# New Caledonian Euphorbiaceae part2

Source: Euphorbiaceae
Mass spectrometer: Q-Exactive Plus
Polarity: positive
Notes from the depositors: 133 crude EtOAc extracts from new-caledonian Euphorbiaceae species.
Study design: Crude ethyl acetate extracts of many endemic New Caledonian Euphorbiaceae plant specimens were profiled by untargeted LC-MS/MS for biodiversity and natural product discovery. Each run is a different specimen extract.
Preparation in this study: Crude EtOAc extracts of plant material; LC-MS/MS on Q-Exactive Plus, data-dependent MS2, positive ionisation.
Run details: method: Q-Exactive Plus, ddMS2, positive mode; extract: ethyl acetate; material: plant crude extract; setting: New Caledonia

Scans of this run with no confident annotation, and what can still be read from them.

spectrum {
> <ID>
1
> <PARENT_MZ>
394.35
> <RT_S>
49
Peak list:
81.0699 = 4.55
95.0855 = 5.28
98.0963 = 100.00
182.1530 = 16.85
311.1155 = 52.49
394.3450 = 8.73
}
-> Low-mass fragments fit 98.0963 C6H12N+, 95.0855 C7H11+. No formula scored well. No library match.

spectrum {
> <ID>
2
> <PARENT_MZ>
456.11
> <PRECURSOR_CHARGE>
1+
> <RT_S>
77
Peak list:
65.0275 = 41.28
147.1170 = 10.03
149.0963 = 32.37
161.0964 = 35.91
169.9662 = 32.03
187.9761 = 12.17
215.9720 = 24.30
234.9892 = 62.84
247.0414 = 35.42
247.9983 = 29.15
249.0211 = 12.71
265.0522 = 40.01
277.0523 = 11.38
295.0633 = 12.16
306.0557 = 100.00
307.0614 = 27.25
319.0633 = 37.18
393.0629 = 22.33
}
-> Low-mass fragments fit 149.0963 C10H13O+, 147.1170 C11H15+. No formula scored well. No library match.

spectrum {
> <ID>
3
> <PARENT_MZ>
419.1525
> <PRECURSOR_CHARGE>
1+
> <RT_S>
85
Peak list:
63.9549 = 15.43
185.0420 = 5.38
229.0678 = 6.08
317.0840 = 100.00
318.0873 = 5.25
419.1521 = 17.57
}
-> No formula scored well. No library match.

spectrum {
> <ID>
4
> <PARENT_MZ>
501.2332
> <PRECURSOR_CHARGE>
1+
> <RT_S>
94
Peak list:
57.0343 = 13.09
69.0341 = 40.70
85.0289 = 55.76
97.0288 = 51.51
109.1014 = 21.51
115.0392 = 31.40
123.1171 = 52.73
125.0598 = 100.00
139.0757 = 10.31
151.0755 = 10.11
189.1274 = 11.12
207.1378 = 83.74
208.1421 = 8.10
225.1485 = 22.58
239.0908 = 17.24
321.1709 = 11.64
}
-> Low-mass fragments fit 139.0757 C8H11O2+, 125.0598 C7H9O2+, 123.1171 C9H15+, 115.0392 C5H7O3+, 109.1014 C8H13+, 97.0288 C5H5O2+, 85.0289 C4H5O2+, 69.0341 C4H5O+. No formula scored well. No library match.

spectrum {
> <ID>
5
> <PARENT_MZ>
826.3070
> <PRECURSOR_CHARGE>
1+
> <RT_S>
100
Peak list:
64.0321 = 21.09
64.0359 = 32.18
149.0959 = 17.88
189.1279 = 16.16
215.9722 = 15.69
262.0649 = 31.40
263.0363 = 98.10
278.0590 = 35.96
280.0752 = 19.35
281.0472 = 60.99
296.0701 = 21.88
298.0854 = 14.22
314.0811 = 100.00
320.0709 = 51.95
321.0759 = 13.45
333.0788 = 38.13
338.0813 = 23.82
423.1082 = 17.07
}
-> Low-mass fragments fit 149.0959 C10H13O+. No formula scored well. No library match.

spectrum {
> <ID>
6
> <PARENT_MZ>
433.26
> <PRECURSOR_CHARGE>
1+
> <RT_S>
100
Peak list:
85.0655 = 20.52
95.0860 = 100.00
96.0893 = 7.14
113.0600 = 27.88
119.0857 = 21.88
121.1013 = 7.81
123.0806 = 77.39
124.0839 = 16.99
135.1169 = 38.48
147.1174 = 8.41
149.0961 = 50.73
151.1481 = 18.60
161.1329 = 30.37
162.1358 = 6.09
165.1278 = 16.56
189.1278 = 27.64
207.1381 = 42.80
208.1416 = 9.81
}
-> Low-mass fragments fit 165.1278 C11H17O+, 161.1329 C12H17+, 151.1481 C11H19+, 149.0961 C10H13O+, 147.1174 C11H15+, 135.1169 C10H15+, 123.0806 C8H11O+, 119.0857 C9H11+, 113.0600 C6H9O2+, 95.0860 C7H11+, 85.0655 C5H9O+. No formula scored well. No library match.

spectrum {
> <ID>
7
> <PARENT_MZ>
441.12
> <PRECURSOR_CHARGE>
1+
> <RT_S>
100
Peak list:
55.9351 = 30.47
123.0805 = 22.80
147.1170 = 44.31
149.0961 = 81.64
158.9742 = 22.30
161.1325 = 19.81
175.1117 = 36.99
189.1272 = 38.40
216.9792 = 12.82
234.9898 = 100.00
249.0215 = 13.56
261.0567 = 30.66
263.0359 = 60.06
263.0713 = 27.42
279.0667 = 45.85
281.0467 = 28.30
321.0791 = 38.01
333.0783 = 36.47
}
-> Likely iron adduct ion: FeC17H27N3O7+.

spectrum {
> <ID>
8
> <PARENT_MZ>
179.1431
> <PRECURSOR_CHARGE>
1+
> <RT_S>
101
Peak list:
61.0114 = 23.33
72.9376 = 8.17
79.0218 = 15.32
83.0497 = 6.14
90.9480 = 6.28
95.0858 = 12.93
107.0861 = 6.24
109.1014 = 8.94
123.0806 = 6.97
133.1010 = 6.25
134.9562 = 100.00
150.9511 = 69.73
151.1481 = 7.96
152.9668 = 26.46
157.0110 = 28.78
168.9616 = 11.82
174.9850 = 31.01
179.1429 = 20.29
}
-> Low-mass fragments fit 151.1481 C11H19+, 133.1010 C10H13+, 123.0806 C8H11O+, 109.1014 C8H13+, 107.0861 C8H11+, 95.0858 C7H11+, 83.0497 C5H7O+. No formula scored well. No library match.

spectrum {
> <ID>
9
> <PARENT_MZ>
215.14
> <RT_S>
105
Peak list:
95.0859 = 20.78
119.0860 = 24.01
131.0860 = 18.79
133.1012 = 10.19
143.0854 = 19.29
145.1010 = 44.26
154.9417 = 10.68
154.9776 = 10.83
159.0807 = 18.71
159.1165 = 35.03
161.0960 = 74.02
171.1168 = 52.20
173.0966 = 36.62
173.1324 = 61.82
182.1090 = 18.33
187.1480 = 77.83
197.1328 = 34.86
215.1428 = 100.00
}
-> Low-mass fragments fit 173.1324 C13H17+, 171.1168 C13H15+, 145.1010 C11H13+, 143.0854 C11H11+, 133.1012 C10H13+, 119.0860 C9H11+, 95.0859 C7H11+. No formula scored well. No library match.

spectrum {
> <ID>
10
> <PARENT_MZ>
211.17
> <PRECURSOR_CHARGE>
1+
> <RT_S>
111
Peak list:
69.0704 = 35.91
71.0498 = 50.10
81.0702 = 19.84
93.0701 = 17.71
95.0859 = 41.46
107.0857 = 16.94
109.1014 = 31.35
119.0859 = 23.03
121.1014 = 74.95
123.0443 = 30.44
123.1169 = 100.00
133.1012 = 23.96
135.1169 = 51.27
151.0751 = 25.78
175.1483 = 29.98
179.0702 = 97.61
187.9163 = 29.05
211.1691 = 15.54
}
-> Low-mass fragments fit 135.1169 C10H15+, 123.1169 C9H15+, 109.1014 C8H13+, 107.0857 C8H11+, 95.0859 C7H11+, 93.0701 C7H9+, 81.0702 C6H9+, 71.0498 C4H7O+, 69.0704 C5H9+. No formula scored well. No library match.

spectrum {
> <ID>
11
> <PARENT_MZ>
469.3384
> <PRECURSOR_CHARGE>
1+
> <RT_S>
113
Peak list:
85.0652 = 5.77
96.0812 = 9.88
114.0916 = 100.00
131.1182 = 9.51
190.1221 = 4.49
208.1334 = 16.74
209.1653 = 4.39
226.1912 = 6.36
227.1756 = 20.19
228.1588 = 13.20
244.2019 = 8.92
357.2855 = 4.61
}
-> Low-mass fragments fit 131.1182 C6H15N2O+, 114.0916 C6H12NO+, 96.0812 C6H10N+, 85.0652 C5H9O+. No formula scored well. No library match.

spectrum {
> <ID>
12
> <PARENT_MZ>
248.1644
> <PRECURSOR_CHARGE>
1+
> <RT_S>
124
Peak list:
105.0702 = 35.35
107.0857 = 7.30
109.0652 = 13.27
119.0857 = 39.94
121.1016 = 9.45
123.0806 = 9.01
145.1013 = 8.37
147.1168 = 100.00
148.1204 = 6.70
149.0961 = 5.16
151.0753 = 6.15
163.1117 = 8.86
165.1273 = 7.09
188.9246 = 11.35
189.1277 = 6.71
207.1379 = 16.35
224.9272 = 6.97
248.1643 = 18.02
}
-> Low-mass fragments fit 165.1273 C11H17O+, 163.1117 C11H15O+, 149.0961 C10H13O+, 147.1168 C11H15+, 145.1013 C11H13+, 123.0806 C8H11O+, 119.0857 C9H11+, 109.0652 C7H9O+, 107.0857 C8H11+, 105.0702 C8H9+. No formula scored well. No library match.

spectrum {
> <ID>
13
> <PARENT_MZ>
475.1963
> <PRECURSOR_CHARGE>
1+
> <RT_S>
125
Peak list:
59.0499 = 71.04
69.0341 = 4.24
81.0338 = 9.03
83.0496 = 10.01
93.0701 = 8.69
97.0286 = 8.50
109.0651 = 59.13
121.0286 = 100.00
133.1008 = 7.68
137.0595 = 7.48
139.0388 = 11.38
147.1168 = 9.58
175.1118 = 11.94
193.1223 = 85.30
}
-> Low-mass fragments fit 147.1168 C11H15+, 139.0388 C7H7O3+, 133.1008 C10H13+, 109.0651 C7H9O+, 97.0286 C5H5O2+, 93.0701 C7H9+, 83.0496 C5H7O+, 81.0338 C5H5O+. No formula scored well. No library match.

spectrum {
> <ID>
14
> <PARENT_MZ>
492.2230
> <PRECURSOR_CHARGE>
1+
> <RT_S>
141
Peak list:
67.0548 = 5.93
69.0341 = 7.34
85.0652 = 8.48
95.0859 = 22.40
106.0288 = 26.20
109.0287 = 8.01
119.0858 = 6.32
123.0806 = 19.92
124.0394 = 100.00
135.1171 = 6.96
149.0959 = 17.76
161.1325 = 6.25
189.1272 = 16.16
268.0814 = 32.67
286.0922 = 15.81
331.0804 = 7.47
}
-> Low-mass fragments fit 161.1325 C12H17+, 149.0959 C10H13O+, 135.1171 C10H15+, 124.0394 C6H6NO2+, 123.0806 C8H11O+, 119.0858 C9H11+, 109.0287 C6H5O2+, 95.0859 C7H11+, 85.0652 C5H9O+, 69.0341 C4H5O+, 67.0548 C5H7+. No formula scored well. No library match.

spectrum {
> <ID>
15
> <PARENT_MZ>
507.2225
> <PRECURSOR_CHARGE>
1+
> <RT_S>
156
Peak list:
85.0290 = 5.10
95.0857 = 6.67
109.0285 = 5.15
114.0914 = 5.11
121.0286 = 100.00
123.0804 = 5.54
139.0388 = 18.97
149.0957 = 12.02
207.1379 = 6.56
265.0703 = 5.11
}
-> Low-mass fragments fit 139.0388 C7H7O3+, 123.0804 C8H11O+, 114.0914 C6H12NO+, 109.0285 C6H5O2+, 95.0857 C7H11+, 85.0290 C4H5O2+. No formula scored well. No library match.

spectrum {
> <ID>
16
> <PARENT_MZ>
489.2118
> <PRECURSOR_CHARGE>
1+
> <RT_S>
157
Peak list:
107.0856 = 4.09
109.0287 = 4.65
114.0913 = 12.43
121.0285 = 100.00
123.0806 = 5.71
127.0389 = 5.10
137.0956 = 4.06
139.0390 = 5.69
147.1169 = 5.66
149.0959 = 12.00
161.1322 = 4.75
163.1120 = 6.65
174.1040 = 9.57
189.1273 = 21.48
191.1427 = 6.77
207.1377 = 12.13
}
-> Low-mass fragments fit 163.1120 C11H15O+, 149.0959 C10H13O+, 147.1169 C11H15+, 139.0390 C7H7O3+, 127.0389 C6H7O3+, 123.0806 C8H11O+, 114.0913 C6H12NO+. No formula scored well. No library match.

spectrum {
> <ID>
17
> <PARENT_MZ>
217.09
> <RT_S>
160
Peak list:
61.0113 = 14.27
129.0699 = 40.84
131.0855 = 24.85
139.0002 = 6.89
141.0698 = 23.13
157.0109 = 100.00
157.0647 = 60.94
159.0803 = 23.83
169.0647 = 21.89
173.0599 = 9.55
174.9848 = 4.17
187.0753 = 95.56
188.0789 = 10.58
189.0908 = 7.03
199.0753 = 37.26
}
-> Low-mass fragments fit 141.0698 C11H9+. No formula scored well. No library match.

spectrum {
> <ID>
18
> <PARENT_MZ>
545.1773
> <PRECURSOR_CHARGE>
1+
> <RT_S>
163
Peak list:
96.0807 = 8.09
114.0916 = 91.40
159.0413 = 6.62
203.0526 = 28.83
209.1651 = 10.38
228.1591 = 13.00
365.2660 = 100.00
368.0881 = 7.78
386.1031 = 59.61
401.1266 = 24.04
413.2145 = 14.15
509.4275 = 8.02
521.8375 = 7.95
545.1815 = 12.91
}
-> Low-mass fragments fit 114.0916 C6H12NO+, 96.0807 C6H10N+. No formula scored well. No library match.

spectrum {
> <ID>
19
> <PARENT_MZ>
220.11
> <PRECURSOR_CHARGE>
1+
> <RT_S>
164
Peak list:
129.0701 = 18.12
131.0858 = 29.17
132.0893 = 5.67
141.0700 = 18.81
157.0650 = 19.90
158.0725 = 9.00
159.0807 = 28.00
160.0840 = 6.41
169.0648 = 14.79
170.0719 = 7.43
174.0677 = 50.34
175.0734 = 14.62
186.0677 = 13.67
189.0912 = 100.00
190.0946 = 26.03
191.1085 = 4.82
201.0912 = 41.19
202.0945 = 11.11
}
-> Low-mass fragments fit 141.0700 C11H9+, 131.0858 C10H11+, 129.0701 C10H9+. No formula scored well. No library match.

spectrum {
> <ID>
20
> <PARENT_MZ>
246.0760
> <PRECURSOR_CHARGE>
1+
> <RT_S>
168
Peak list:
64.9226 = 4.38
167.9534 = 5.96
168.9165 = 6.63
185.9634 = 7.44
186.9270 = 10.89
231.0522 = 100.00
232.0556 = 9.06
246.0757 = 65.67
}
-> No formula scored well. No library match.

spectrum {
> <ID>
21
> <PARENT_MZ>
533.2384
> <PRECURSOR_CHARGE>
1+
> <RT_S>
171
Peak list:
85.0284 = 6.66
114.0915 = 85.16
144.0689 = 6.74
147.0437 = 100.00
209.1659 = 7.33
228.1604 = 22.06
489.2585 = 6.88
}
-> Low-mass fragments fit 114.0915 C6H12NO+, 85.0284 C4H5O2+. No formula scored well. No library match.

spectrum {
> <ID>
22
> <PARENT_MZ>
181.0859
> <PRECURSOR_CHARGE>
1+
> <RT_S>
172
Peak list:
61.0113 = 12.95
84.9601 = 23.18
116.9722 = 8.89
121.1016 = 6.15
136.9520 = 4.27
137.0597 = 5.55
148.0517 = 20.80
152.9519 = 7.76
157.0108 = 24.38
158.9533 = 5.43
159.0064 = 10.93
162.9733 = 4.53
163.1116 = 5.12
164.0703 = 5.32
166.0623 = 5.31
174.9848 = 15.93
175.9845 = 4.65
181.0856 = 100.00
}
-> No formula scored well. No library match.

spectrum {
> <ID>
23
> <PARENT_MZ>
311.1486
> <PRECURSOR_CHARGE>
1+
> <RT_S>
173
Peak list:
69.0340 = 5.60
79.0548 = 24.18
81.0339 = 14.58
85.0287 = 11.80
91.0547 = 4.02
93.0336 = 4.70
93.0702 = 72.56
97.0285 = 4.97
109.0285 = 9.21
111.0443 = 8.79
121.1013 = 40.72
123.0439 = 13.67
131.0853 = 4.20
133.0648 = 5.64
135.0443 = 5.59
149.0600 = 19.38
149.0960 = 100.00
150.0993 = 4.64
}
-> Low-mass fragments fit 149.0960 C10H13O+, 123.0439 C7H7O2+, 111.0443 C6H7O2+, 109.0285 C6H5O2+, 93.0702 C7H9+, 85.0287 C4H5O2+, 81.0339 C5H5O+, 79.0548 C6H7+, 69.0340 C4H5O+. No formula scored well. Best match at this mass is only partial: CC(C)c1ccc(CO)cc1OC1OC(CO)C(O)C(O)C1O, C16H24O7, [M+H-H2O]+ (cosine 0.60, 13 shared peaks).

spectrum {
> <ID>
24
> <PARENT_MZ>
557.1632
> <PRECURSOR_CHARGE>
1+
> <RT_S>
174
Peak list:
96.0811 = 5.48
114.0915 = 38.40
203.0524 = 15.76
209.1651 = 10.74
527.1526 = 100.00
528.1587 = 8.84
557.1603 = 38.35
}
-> Low-mass fragments fit 114.0915 C6H12NO+, 96.0811 C6H10N+. No formula scored well. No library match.

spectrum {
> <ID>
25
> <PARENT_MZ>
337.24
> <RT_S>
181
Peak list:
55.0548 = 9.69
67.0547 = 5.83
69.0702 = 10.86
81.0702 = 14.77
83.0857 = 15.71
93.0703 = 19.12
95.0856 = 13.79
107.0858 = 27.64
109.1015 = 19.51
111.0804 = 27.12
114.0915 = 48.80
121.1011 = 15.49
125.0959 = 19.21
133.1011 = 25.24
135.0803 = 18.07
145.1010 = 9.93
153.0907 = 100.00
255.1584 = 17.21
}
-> Low-mass fragments fit 145.1010 C11H13+, 135.0803 C9H11O+, 133.1011 C10H13+, 125.0959 C8H13O+, 114.0915 C6H12NO+, 111.0804 C7H11O+, 109.1015 C8H13+, 107.0858 C8H11+, 95.0856 C7H11+, 93.0703 C7H9+, 83.0857 C6H11+, 81.0702 C6H9+, 69.0702 C5H9+, 67.0547 C5H7+, 55.0548 C4H7+. No formula scored well. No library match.
